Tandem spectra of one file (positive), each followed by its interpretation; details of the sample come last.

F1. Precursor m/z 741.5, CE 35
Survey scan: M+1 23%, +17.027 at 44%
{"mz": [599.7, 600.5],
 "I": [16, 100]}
Tentative composition C41H75NO8P+. What was isolated is the M+1 isotope of that ion. (p = 0.64). Retention time: 48.8 min.

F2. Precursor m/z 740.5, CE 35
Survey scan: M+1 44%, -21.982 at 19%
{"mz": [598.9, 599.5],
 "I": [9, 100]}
Tentative composition C41H75NO8P+. This scan alone may not settle the call. (p = 0.70). Retention time: 46.3 min.

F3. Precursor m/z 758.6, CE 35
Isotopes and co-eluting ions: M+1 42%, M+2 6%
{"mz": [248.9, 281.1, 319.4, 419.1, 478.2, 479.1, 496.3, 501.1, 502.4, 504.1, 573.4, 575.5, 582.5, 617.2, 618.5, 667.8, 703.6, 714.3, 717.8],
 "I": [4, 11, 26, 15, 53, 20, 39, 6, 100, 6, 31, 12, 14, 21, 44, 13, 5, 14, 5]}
A weak lead: PC 34:2, C42H80NO8P, [M+H]+. Retention time: 47.1 min.

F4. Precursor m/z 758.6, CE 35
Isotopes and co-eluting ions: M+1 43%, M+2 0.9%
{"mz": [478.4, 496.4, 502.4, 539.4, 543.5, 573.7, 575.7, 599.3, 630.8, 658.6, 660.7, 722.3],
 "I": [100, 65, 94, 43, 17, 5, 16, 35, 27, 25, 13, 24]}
Tentative composition C42H81NO8P+. This scan alone may not settle the call. Retention time: 45.5 min.

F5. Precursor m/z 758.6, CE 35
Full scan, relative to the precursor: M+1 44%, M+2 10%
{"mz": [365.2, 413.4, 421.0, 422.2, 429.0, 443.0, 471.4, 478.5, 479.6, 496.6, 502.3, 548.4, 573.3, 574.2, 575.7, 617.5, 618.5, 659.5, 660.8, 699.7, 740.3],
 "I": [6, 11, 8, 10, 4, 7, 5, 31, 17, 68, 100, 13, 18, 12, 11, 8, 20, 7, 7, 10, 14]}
Tentatively CCCCCCCCC=CCCCCCCCC(=O)OCC(COP(=O)(O)OCCNC)OC(=O)CCCCCCCC=CCCCCCCCC or a related isomer (C42H80NO8P, [M+H]+). Retention time: 48.4 min.

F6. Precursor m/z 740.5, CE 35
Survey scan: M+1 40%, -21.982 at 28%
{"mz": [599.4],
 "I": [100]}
Tentative composition C41H75NO8P+. This scan alone may not settle the call. (p = 0.70). Retention time: 46.2 min.

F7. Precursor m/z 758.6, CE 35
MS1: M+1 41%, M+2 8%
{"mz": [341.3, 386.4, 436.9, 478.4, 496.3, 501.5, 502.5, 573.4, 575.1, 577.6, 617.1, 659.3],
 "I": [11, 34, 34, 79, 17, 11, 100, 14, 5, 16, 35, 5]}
Tentative composition C42H81NO8P+. (p = 0.61). Retention time: 47.4 min.

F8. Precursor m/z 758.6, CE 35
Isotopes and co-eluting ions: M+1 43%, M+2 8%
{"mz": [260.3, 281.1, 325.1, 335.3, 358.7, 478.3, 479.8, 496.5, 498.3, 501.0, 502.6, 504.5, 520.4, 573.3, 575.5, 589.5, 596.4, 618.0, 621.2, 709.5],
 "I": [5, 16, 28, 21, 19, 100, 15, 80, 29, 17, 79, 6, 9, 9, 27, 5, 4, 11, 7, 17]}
Tentative composition C42H81NO8P+. Retention time: 50.3 min.

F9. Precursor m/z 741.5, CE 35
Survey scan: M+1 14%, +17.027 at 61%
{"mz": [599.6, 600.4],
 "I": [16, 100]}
Tentative composition C41H75NO8P+. What was isolated is the M+1 isotope of that ion. Retention time: 48.8 min.

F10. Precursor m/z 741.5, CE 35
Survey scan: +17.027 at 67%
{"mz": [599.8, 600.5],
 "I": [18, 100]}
Tentative composition C41H75NO8P+. What was isolated is the M+1 isotope of that ion. (p = 0.63). Retention time: 48.9 min.

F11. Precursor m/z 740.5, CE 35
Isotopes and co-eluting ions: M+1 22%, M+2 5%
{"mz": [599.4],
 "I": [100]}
Tentative composition C41H75NO8P+. This scan alone may not settle the call. Retention time: 46.4 min.

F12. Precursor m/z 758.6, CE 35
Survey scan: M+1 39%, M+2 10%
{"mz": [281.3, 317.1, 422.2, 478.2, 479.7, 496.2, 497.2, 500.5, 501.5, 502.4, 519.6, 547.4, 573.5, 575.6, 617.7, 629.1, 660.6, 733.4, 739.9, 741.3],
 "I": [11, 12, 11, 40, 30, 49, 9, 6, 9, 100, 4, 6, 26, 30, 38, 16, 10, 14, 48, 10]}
Tentative composition C42H81NO8P+. Retention time: 48.2 min.

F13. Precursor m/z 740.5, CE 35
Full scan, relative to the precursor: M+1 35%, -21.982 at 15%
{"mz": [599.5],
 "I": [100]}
Tentative composition C41H75NO8P+. (p = 0.71). Retention time: 46.4 min.

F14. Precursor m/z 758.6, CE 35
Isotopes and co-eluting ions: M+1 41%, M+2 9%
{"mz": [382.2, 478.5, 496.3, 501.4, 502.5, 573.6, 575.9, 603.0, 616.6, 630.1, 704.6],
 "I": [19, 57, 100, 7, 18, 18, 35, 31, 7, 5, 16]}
Tentative composition C42H81NO8P+. Retention time: 45.6 min.

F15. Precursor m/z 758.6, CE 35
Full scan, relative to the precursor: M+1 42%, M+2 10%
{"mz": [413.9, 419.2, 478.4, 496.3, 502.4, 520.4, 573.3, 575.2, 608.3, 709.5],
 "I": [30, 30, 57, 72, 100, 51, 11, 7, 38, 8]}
Tentative composition C42H81NO8P+. This scan alone may not settle the call. Retention time: 45.5 min.

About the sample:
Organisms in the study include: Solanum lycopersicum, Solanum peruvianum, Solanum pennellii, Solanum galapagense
Mass spectrometer: LTQ-FT (Thermo Fisher Scientific)
Sample metadata: cultivar: Furikoma; organism: Solanum lycopersicum; tissue: fruit
Study: Comparison of fruit metabolites among tomato varieties 2
Accession: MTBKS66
